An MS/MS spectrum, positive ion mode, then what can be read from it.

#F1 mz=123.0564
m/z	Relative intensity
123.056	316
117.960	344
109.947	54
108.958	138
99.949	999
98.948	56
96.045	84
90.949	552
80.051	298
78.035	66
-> Ion formula probably C6H7N2O+. A better scan would help confirm this. Some main peaks are unassigned, so the spectrum may be mixed. RT = 6.6 min

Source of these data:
Instrument: maXis
Study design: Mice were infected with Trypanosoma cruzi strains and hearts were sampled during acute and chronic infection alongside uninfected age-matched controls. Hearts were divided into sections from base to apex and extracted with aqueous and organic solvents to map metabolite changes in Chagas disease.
Run type: pooled QC
Project: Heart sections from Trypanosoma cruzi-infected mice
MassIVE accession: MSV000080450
